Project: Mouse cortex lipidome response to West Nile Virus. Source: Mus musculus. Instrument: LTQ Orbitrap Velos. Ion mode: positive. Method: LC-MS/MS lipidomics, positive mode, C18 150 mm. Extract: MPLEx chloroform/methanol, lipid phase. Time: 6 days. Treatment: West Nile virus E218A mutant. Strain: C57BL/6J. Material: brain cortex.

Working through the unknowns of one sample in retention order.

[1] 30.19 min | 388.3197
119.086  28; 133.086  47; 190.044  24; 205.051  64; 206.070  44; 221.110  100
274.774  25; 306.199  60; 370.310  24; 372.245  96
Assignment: Best ion formula, uncertain: C25H42NO2+. A better scan would help confirm this.

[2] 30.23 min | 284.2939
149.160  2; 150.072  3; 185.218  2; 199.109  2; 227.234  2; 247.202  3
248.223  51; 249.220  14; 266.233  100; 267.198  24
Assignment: Best ion formula, uncertain: C18H38NO+. Some main peaks are unassigned, so the spectrum may be mixed.

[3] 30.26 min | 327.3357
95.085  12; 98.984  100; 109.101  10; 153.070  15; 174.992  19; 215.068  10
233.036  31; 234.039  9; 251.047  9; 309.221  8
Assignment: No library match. No confident formula. By mass alone: 109.101 C8H13+, 95.085 C7H11+.

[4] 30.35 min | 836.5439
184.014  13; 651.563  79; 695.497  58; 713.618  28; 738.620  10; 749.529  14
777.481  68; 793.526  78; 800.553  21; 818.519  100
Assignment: The ion is C46H79NO10P+. A better scan would help confirm this.

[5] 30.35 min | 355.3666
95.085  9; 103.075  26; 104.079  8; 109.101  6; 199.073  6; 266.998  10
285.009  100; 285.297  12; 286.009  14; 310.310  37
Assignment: Likely siloxane background ion.

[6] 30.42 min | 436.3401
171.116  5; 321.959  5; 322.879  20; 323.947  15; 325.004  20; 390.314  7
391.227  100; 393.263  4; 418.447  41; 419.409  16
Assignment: Best ion formula, uncertain: C26H46NO4+. Some main peaks are unassigned, so the spectrum may be mixed.

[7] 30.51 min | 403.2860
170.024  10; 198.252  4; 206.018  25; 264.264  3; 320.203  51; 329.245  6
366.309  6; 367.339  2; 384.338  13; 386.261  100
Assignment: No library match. Formula candidates: C23H39N4S+ 0.14. Losses from the precursor: NH3 to 386.261.

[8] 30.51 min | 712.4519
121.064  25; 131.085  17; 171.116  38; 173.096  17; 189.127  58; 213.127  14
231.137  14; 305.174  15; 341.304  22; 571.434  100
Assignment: Best ion formula, uncertain: C38H67NO9P+.
Fragment ions: 571.434 C36H59O5+ (C2H8NO4P lost); 341.304 C21H41O3+; 305.174 C18H25O4+; 231.137 C15H19O2+; 213.127 C15H17O+; 189.127 C13H17O+; 173.096 C12H13O+; 171.116 C13H15+; 131.085 C10H11+; 121.064 C8H9O+

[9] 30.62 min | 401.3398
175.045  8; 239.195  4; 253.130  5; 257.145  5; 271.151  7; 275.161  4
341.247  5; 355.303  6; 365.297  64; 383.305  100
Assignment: Best ion formula, uncertain: C27H45O2+. A better scan would help confirm this. Some main peaks are unassigned, so the spectrum may be mixed.

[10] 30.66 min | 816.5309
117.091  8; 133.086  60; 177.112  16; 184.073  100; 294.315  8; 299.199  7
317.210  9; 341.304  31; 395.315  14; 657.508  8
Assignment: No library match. No confident formula. By mass alone: 133.086 C6H13O3+, 117.091 C6H13O2+. Commonly read as 133.086 (polyethylene glycol unit), though other structures fit.

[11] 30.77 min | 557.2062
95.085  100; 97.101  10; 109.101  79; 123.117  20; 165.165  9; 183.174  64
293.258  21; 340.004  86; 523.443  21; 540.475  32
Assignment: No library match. No confident formula. By mass alone: 123.117 C9H15+, 109.101 C8H13+, 97.101 C7H13+, 95.085 C7H11+.

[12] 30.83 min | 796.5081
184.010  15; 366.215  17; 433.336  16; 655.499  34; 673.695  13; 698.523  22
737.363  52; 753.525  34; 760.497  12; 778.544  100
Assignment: Best ion formula, uncertain: C43H75NO10P+. A better scan would help confirm this.

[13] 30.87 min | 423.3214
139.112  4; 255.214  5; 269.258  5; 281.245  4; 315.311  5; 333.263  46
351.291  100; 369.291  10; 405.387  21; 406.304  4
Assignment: Best ion formula, uncertain: C27H44NaO2+. This ion alone may not settle the call. Some main peaks are unassigned, so the spectrum may be mixed.

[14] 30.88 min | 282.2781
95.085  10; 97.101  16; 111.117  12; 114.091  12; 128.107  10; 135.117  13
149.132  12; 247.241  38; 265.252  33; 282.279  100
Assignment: A weak lead: FA 18:1 amide, C18H35NO, [M+H]+.
Fragment ions: 282.279 C18H36NO+ (precursor); 265.252 C18H33O+ (NH3 lost); 247.241 C18H31+ (H2O + NH3 lost); 149.132 C11H17+ (C7H19NO lost); 135.117 C10H15+ (C8H21NO lost); 128.107 C7H14NO+ (C11H22 lost); 114.091 C6H12NO+ (C12H24 lost); 111.117 C8H15+ (C10H21NO lost); 97.101 C7H13+ (C11H23NO lost); 95.085 C7H11+ (C11H25NO lost)

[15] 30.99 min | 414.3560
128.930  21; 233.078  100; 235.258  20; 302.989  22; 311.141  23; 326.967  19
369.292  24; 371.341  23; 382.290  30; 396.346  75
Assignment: Best ion formula, uncertain: C24H48NO4+.

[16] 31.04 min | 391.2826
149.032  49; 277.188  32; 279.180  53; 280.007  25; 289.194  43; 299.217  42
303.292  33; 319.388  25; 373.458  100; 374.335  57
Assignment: Best ion formula, uncertain: C24H39O4+. A better scan would help confirm this.

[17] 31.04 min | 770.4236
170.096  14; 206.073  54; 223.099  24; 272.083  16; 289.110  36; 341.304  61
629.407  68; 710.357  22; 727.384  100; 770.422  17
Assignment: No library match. No confident formula. Losses from the precursor: C2H8NO4P to 629.407. By mass alone: 170.096 C12H12N+.

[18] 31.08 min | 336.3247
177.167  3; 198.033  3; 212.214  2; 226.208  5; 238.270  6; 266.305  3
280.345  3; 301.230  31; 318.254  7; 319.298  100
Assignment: Best ion formula, uncertain: C22H42NO+.
Fragment ions: 319.298 C22H39O+ (NH3 lost)

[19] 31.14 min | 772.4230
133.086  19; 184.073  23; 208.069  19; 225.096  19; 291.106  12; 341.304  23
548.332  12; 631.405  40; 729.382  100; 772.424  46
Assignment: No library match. No confident formula. Losses from the precursor: C2H8NO4P to 631.405. By mass alone: 133.086 C6H13O3+. Commonly read as 133.086 (polyethylene glycol unit), though other structures fit.

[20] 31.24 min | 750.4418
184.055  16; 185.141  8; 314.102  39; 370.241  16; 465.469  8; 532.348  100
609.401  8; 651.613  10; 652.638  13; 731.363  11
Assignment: Likely formula C44H61N3O6 ([M+Na]+, ion C44H61N3NaO6+). A better scan would help confirm this.
Possible structures for C44H61N3O6 [M+Na]+ (probability): CC(C)(C)c1cc(Cn2c(=O)n(Cc3cc(C(C)(C)C)c(O)c(C(C)(C)C)c3)c(=O)n(Cc3cc(C(C)(C)C)c(O)c(C(C)(C)C)c3)c2=O)ccc1O 0.17; something else 0.83
Fragment ions: 609.401 C38H54N2NaO3+ (C6H7NO3 lost); 370.241 C26H30N2+•; 314.102 C17H16NO5+

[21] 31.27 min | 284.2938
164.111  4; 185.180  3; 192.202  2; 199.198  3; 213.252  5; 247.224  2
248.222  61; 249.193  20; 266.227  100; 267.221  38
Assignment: Best ion formula, uncertain: C18H38NO+. A better scan would help confirm this. Some main peaks are unassigned, so the spectrum may be mixed.

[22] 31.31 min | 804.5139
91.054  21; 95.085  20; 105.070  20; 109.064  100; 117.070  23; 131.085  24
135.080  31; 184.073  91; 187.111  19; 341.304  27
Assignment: Best ion formula, uncertain: C45H75NO9P+.
Fragment ions: 341.304 C21H41O3+; 187.111 C13H15O+; 184.073 C5H15NO4P+; 135.080 C9H11O+; 131.085 C10H11+; 117.070 C9H9+; 109.064 C7H9O+; 105.070 C8H9+; 95.085 C7H11+; 91.054 C7H7+

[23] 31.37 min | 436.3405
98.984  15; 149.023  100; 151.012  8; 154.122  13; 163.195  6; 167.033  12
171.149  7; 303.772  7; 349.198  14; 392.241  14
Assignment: Likely formula C26H42O4 ([M+NH4]+, ion C26H46NO4+). Class: Benzene and substituted derivatives. A better scan would help confirm this.
Possible structures for C26H42O4 [M+NH4]+ (probability): Dinonyl phthalate, CCCCCCCCCOC(=O)c1ccccc1C(=O)OCCCCCCCCC 0.07; dinonan-2-yl benzene-1,3-dicarboxylate, CCCCCCCC(C)OC(=O)c1cccc(C(=O)OC(C)CCCCCCC)c1 0.03; something else 0.90
Fragment ions: 167.033 C8H7O4+; 154.122 C9H16NO+; 149.023 C8H5O3+

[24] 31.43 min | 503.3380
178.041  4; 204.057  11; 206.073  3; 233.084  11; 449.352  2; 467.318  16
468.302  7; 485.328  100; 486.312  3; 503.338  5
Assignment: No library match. Formula candidates: C30H48ClN2O2+ 0.38. Losses from the precursor: H2O to 485.328, 2 H2O to 467.318.

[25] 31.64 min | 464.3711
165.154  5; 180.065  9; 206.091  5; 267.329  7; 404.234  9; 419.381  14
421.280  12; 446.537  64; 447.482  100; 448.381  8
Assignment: Best ion formula, uncertain: C28H50NO4+.

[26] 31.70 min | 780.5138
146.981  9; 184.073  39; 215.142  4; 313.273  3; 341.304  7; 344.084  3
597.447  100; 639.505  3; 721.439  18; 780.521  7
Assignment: Best ion formula, uncertain: C43H75NO9P+.
Fragment ions: 780.521 C43H75NO9P+ (precursor); 721.439 C40H66O9P+ (C3H9N lost); 597.447 C31H66O8P+ (C12H9NO lost); 341.304 C21H41O3+; 215.142 C15H19O+; 184.073 C5H15NO4P+

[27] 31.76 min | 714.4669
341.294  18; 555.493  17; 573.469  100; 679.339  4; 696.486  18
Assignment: Best ion formula, uncertain: C38H69NO9P+. A better scan would help confirm this.

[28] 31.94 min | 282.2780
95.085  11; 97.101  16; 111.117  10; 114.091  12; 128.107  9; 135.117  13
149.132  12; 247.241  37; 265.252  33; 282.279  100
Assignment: A weak lead: FA 18:1 amide, C18H35NO, [M+H]+.
Fragment ions: 282.279 C18H36NO+ (precursor); 265.252 C18H33O+ (NH3 lost); 247.241 C18H31+ (H2O + NH3 lost); 149.132 C11H17+ (C7H19NO lost); 135.117 C10H15+ (C8H21NO lost); 128.107 C7H14NO+ (C11H22 lost); 114.091 C6H12NO+ (C12H24 lost); 111.117 C8H15+ (C10H21NO lost); 97.101 C7H13+ (C11H23NO lost); 95.085 C7H11+ (C11H25NO lost)

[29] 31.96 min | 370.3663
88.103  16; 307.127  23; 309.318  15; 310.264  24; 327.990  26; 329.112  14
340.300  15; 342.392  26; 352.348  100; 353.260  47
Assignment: Best ion formula, uncertain: C23H48NO2+. Some main peaks are unassigned, so the spectrum may be mixed.

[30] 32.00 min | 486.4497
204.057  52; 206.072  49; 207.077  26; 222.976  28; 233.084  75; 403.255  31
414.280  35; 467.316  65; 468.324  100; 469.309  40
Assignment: Best ion formula, uncertain: C29H60NO4+. A better scan would help confirm this.

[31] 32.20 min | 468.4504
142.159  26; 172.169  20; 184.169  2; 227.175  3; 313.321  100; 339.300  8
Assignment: Best ion formula, uncertain: C28H58N3O2+.
Fragment ions: 339.300 C20H39N2O2+ (C8H19N lost); 313.321 C19H41N2O+ (C9H17NO lost); 172.169 C10H22NO+; 142.159 C9H20N+

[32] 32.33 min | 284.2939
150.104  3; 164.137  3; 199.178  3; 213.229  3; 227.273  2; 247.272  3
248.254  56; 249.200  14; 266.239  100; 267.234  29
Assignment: Best ion formula, uncertain: C18H38NO+. A better scan would help confirm this. Some main peaks are unassigned, so the spectrum may be mixed.

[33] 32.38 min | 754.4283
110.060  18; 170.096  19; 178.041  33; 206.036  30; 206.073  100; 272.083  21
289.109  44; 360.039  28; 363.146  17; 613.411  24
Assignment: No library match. No confident formula. Losses from the precursor: C2H8NO4P to 613.411. By mass alone: 170.096 C12H12N+, 110.060 C6H8NO+.

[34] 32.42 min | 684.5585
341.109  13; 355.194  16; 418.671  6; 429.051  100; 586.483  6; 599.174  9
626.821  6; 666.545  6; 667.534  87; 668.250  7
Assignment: The ion is C36H78NO10+. A better scan would help confirm this.
